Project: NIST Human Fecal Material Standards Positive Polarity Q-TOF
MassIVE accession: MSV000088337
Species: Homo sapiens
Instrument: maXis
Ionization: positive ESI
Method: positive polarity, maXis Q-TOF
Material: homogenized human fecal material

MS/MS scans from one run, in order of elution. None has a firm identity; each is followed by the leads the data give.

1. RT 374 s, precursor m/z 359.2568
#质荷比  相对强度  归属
359.254  100  C21H36NaO3+ precursor
135.117  63  C10H15+
109.100  57
149.132  48  C11H17+
133.102  36  C10H13+
93.070  34  C7H9+
95.086  29  C7H11+
161.133  26  C12H17+ (loss of C9H19NaO3)
121.101  26  C9H13+
83.086  23  C6H11+
159.118  23  C12H15+
107.083  23
81.069  22
322.285  22
265.251  20
198.130  20
247.247  19
137.130  19
203.110  17
177.166  16
82.074  16
Tentative composition C21H36NaO3+.
Structure candidates for C21H36O3 [M+Na]+, most likely first: Pregnanetriol, CC(O)C1(O)CCC2C3CCC4CC(O)CCC4(C)C3CCC21C, p=23%; other, p=77%

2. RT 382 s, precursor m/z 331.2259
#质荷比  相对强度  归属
331.225  100  C19H32NaO3+ precursor
91.053  12
95.084  7
147.117  6  C11H15+ (loss of C8H17NaO3)
149.134  6
Tentative composition C19H32NaO3+.

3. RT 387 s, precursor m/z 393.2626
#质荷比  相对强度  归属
393.262  100  C21H38NaO5+ precursor
345.239  54  C20H34NaO3+ (loss of CH4O2)
333.242  12
346.243  9
391.250  8
354.205  5
Tentative composition C21H38NaO5+.

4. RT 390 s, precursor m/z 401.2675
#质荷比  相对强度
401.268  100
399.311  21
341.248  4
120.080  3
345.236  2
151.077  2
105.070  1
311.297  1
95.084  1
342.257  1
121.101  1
By mass alone: 121.101 C9H13+, 120.080 C8H10N+, 105.070 C8H9+.

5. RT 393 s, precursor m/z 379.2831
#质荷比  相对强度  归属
113.060  100  C6H9O2+
95.049  48  C6H7O+
95.085  15  C7H11+
121.101  13  C9H13+
107.085  11  C8H11+
301.255  10
114.063  10
131.086  10  C10H11+
133.101  9  C10H13+
379.284  9  C23H39O4+ precursor
81.069  9  C6H9+
93.069  9
135.118  8  C10H15+
145.101  7  C11H13+
121.065  7  C8H9O+
105.070  7  C8H9+
81.034  7  C5H5O+
109.101  7  C8H13+
219.211  6  C16H27+ (loss of C7H12O4)
79.054  6  C6H7+
139.076  6  C8H11O2+
149.134  6
159.117  5  C12H15+
163.148  5  C12H19+
119.086  5  C9H11+
181.125  5
319.262  5  C21H35O2+ (loss of C2H4O2)
143.088  5
Likely formula C23H38O4 ([M+H]+, ion C23H39O4+).
Structure candidates for C23H38O4 [M+H]+, most likely first: Persenone A, CCCCCC=CCC=CCCCCCC=CC(=O)CC(O)COC(C)=O, p=49%; other, p=51%

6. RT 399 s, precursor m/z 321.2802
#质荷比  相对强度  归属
113.059  100  C6H9O2+
95.085  64  C7H11+
81.070  56  C6H9+
95.049  48  C6H7O+
93.069  47  C7H9+
91.054  38  C7H7+
109.101  37  C8H13+
79.054  31  C6H7+
107.085  27  C8H11+
87.043  25
105.070  25  C8H9+
133.100  24
119.085  23  C9H11+
135.117  21  C10H15+ (loss of C11H22O2)
81.033  19  C5H5O+
131.084  18
321.278  18  C21H37O2+ precursor
145.100  18
147.117  17  C11H15+ (loss of C10H22O2)
83.085  16
83.049  14  C5H7O+
121.102  14
123.118  14
67.053  12
319.165  12
96.053  12
69.070  9  C5H9+
149.134  9  C11H17+ (loss of C10H20O2)
Likely formula C21H36O2 ([M+H]+, ion C21H37O2+).

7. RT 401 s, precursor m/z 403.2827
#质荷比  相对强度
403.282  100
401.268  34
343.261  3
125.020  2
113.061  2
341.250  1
Likely formula C23H40O4 ([M+Na]+, ion C23H40NaO4+).

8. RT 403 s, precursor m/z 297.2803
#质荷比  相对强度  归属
135.117  100  C10H15+ (loss of C9H22O2)
121.101  87  C9H13+ (loss of C10H24O2)
95.085  73  C7H11+
107.086  73  C8H11+ (loss of C11H26O2)
93.069  69  C7H9+
83.085  64  C6H11+
97.101  62  C7H13+
149.133  54  C11H17+ (loss of C8H20O2)
81.070  46  C6H9+
97.065  45  C6H9O+
109.101  41  C8H13+ (loss of C11H24O2)
163.149  34  C12H19+ (loss of C7H18O2)
69.069  30  C5H9+
111.081  30  C7H11O+ (loss of C12H26O)
79.053  28  C6H7+
247.243  27  C18H31+ (loss of CH6O2)
125.097  20  C8H13O+ (loss of C11H24O)
265.255  18
111.117  17  C8H15+ (loss of C11H22O2)
139.112  16  C9H15O+ (loss of C10H22O)
177.165  16
123.117  15  C9H15+ (loss of C10H22O2)
67.053  13  C5H7+
191.181  12
91.054  11  C7H7+
136.120  11
153.128  10  C10H17O+ (loss of C9H20O)
83.049  10  C5H7O+
Likely formula C19H36O2 ([M+H]+, ion C19H37O2+). Class: Fatty Acyls.

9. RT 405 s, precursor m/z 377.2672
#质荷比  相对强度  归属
377.268  100  C21H38NaO4+ precursor
113.059  17  C6H9O2+
295.266  9
125.020  6
135.118  5  C10H15+
95.047  4  C4H8NaO+
375.243  4
95.087  3
296.266  3
109.103  3
105.068  2
107.084  2
247.244  2
164.997  2
Likely formula C21H38O4 ([M+Na]+, ion C21H38NaO4+). This scan alone may not settle the call.
Structure candidates for C21H38O4 [M+Na]+, most likely first: Persenone B, CCCCCCCCCCCCCC=CC(=O)CC(O)COC(C)=O, p=39%; other, p=61%

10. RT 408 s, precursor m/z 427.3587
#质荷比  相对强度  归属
165.092  100  C10H13O2+
205.123  11  C13H17O2+
191.109  11
177.090  10
201.165  10  C15H21+
163.112  9  C11H15O+
166.095  9
149.097  7  C10H13O+
203.109  7
119.087  7
133.099  7
109.101  7  C8H13+
95.085  6  C7H11+
219.139  6  C14H19O2+
175.147  6
409.349  6  C29H45O+ (loss of H2O)
161.134  6
107.086  6  C8H11+
215.178  6
159.116  5
237.112  5
121.102  5  C9H13+
137.133  5  C10H17+
189.165  5
203.181  5  C15H23+
427.361  5  C29H47O2+ precursor
163.076  4  C10H11O2+
135.121  4
Tentative composition C29H47O2+.
Structure candidates for C29H46O2 [M+H]+, most likely first: CC(C)=CCCC(C)=CCCC(C)CCCC1(C)CCc2c(C)c(O)c(C)c(C)c2O1, p=43%; CC(C)=CCCC(C)=CCCC(C)=CCCC(C)CCc1c(C)c(O)c(C)c(C)c1O, p=4%; other, p=53%

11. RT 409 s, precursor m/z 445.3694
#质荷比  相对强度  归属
165.092  100  C10H13O2+
377.273  32
205.122  31  C13H17O2+
149.097  28  C10H13O+
191.109  25
163.111  21  C11H15O+
203.107  17  C13H15O2+
378.270  17
443.333  16
427.362  14
177.090  12  C11H13O2+
166.097  10
175.116  8
231.140  8
159.123  7
95.086  7  C7H11+
137.099  7
151.077  6
213.129  6  C15H17O+
288.136  6
107.087  6
135.079  6
121.100  6
235.132  6  C14H19O3+
379.283  6
147.047  5
345.279  5  C23H37O2+ (loss of C6H12O)
Likely formula C29H48O3 ([M+H]+, ion C29H49O3+). This scan alone may not settle the call.

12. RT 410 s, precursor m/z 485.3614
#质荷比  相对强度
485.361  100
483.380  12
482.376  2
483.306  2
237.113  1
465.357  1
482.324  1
The ion is C29H50NaO4+. Another ion of the same compound would help confirm this.

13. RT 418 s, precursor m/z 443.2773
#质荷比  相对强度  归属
443.278  100  C25H40NaO5+ precursor
383.257  30  C23H36NaO3+ (loss of C2H4O2)
440.315  14
95.049  11  C6H7O+
441.309  10
377.266  8  C21H38NaO4+ (loss of C4H2O)
81.069  7
149.135  7
165.091  7  C10H13O2+
133.101  7  C10H13+
121.101  6  C9H13+
379.277  6
93.068  5
295.153  5
301.252  5
205.155  5
135.082  5
81.035  5
237.116  5
205.120  4  C11H18NaO2+
441.252  4
171.118  4  C13H15+
109.101  4  C8H13+
151.147  4  C11H19+
191.107  4  C12H15O2+
95.087  3
179.141  3  C10H20NaO+
384.290  3
Tentative composition C25H40NaO5+.

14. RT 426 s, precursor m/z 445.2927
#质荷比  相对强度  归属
445.293  100  C25H42NaO5+ precursor
385.272  12  C23H38NaO3+ (loss of C2H4O2)
165.091  8  C10H13O2+
443.342  7
443.277  7
303.268  5
123.041  4  C5H8NaO2+
377.269  3  C23H37O4+ (loss of C2H5NaO)
379.281  3  C21H40NaO4+ (loss of C4H2O)
91.055  2  C7H7+
128.952  2
123.115  2
81.033  2  C5H5O+
181.088  2
147.113  2
383.251  2
386.271  2
205.123  2  C13H17O2+
93.071  2  C7H9+
133.102  2  C10H13+
Likely formula C25H42O5 ([M+Na]+, ion C25H42NaO5+). This scan alone may not settle the call.

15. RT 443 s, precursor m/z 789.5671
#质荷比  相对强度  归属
789.566  100  C48H78NaO7+ precursor
415.282  4  C24H40NaO4+
397.275  4  C26H37O3+
787.546  3
416.289  1  C24H41NaO4+•
398.278  1
433.293  1
Likely CC(CCC(=O)O)C1CCC2C3C(O)CC4CC(OC(=O)CCC(C)C5CCC6C7CCC8CC(O)CCC8(C)C7CC(O)C56C)CCC4(C)C3CCC12C or a close isomer (C48H78O7, [M+Na]+). Class: Steroids and steroid derivatives.
Structure candidates for C48H78O7 [M+Na]+, most likely first: CC(CCC(=O)O)C1CCC2C3C(O)CC4CC(OC(=O)CCC(C)C5CCC6C7CCC8CC(O)CCC8(C)C7CC(O)C56C)CCC4(C)C3CCC12C, p=18%; CC(CCC(=O)OC1CCC2(C)C(CCC3C2CC(O)C2(C)C(C(C)CCC(=O)O)CCC32)C1)C1CCC2C3CCC4CC(O)CCC4(C)C3CC(O)C12C, p=10%; CC(CCC(=O)OC1CCC2(C)C(C1)CC(O)C1C2CCC2(C)C(C(C)CCC(=O)O)CCC12)C1CCC2C3C(O)CC4CC(O)CCC4(C)C3CCC12C, p=7%; CC(CCC(=O)OC1CC2CC(O)CCC2(C)C2CCC3(C)C(C(C)CCC(=O)O)CCC3C12)C1CCC2C3C(O)CC4CC(O)CCC4(C)C3CCC12C, p=4%; CC(CCC(=O)OC1CCC2(C)C(CCC3C2CC(O)C2(C)C(C(C)CCC(=O)O)CCC32)C1)C1CCC2C3C(O)CC4CC(O)CCC4(C)C3CCC12C, p=3%; other, p=58%

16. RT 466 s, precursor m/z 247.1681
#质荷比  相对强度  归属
124.087  100  C6H10N3+ (loss of C6H9N3)
148.088  23
125.091  11
165.114  8  C8H13N4+ (loss of C4H6N2)
107.059  6
83.060  6  C4H7N2+ (loss of C8H12N4)
Tentative composition C12H19N6+.

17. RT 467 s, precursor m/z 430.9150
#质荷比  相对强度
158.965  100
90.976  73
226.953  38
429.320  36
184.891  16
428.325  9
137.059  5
Probably not a sample metabolite as such: salt cluster ion, C6H6O12Na7+.

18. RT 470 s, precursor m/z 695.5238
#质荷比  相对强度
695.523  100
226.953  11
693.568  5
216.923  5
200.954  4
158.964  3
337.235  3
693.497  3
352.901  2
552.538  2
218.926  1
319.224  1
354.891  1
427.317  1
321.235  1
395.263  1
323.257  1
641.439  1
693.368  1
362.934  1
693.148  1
Reads as inorganic or metal-containing ion.

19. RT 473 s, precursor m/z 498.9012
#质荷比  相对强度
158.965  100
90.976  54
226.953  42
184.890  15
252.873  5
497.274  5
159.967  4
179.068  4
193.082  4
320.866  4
Probably not a sample metabolite as such: salt cluster ion, C7H3O10F6Na6+.
